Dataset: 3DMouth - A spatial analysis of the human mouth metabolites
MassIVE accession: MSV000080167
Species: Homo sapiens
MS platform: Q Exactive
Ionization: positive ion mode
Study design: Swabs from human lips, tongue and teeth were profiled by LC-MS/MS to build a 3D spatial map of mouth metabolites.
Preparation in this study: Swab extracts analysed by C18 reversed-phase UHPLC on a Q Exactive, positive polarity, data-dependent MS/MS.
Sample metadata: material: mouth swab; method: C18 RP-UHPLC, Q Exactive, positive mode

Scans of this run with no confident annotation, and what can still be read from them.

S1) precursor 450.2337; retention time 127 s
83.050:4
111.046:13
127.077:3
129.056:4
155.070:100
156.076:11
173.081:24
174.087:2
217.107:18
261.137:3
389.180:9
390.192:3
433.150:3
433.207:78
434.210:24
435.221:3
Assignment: Likely 1,4,7,14,17,20-hexaoxacyclohexacosane-8,13,21,26-tetrone, O=C1CCCCC(=O)OCCOCCOC(=O)CCCCC(=O)OCCOCCO1 (C20H32O10, [M+NH4]+). Class: Carboxylic acids and derivatives. (p = 0.74).
Peak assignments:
  83.050: C5H7O+
  111.046: C6H7O2+
  217.107: C10H17O5+
  389.180: C18H29O9+
  433.207: C20H33O10+
Chance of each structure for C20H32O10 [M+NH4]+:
  1,4,7,14,17,20-hexaoxacyclohexacosane-8,13,21,26-tetrone, O=C1CCCCC(=O)OCCOCCOC(=O)CCCCC(=O)OCCOCCO1, p=74%
  not listed, p=26%

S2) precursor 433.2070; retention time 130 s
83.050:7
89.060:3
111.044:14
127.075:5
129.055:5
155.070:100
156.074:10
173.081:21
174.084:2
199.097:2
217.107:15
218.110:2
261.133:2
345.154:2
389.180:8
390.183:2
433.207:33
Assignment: Tentatively 1,4,7,14,17,20-hexaoxacyclohexacosane-8,13,21,26-tetrone, O=C1CCCCC(=O)OCCOCCOC(=O)CCCCC(=O)OCCOCCO1 (C20H32O10, [M+H]+). Class: Carboxylic acids and derivatives. (p = 0.67).
Peak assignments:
  83.050: C5H7O+
  111.044: C6H7O2+
  127.075: C7H11O2+
  129.055: C6H9O3+
  217.107: C10H17O5+
  389.180: C18H29O9+
  433.207: precursor
Chance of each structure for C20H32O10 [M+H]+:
  1,4,7,14,17,20-hexaoxacyclohexacosane-8,13,21,26-tetrone, O=C1CCCCC(=O)OCCOCCOC(=O)CCCCC(=O)OCCOCCO1, p=67%
  not listed, p=33%

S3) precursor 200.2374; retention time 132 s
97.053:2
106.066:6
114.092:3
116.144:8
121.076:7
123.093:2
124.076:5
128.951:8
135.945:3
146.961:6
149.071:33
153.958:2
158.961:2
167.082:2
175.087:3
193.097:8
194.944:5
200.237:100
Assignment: Ion formula probably C13H30N+. A better scan would help confirm this.

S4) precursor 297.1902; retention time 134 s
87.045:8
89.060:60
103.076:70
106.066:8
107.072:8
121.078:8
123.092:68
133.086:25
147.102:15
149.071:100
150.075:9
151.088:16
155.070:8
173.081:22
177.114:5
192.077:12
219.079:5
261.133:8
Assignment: The ion is C13H29O7+. Another ion of the same compound would help confirm this. Some main peaks are unassigned, so the spectrum may be mixed.

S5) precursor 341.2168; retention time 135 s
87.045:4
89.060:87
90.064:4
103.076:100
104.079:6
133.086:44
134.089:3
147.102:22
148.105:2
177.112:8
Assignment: [M+H]+ of C15H32O8; a weak lead is COCCOCCOCCOCCOCCOCCOCCO or something close to it. Class: Organooxygen compounds. (p = 0.52).
Peak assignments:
  89.060: C4H9O2+
  103.076: C5H11O2+
  147.102: C7H15O3+
  177.112: C8H17O4+
Chance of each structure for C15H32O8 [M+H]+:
  COCCOCCOCCOCCOCCOCCOCCO, p=41%
  not listed, p=59%

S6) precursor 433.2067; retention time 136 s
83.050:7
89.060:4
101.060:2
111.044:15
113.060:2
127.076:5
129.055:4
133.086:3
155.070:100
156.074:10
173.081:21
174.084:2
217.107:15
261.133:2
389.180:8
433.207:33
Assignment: Tentatively 1,4,7,14,17,20-hexaoxacyclohexacosane-8,13,21,26-tetrone, O=C1CCCCC(=O)OCCOCCOC(=O)CCCCC(=O)OCCOCCO1 (C20H32O10, [M+H]+). Class: Carboxylic acids and derivatives. (p = 0.67).
Peak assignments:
  83.050: C5H7O+
  89.060: C4H9O2+
  111.044: C6H7O2+
  127.076: C7H11O2+
  129.055: C6H9O3+
  217.107: C10H17O5+
  389.180: C18H29O9+
  433.207: precursor
Chance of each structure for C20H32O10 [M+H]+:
  1,4,7,14,17,20-hexaoxacyclohexacosane-8,13,21,26-tetrone, O=C1CCCCC(=O)OCCOCCOC(=O)CCCCC(=O)OCCOCCO1, p=67%
  not listed, p=33%

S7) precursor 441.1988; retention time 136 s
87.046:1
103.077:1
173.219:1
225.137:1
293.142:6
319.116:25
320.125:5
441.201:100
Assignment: Ion formula probably C23H26N6NaO2+. Another ion of the same compound would help confirm this. (p = 0.67).
Peak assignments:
  103.077: C5H11O2+
  293.142: C17H17N4O+
  319.116: C16H16N4NaO2+
  441.201: precursor

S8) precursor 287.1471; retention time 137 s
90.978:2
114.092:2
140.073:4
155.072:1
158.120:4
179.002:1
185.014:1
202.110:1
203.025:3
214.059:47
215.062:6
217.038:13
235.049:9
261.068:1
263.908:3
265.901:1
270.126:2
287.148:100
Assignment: Ion formula probably C13H20N4NaO2+. Another ion of the same compound would help confirm this. (p = 0.74).
Peak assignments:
  214.059: C9H9N3NaO2+
  287.148: precursor
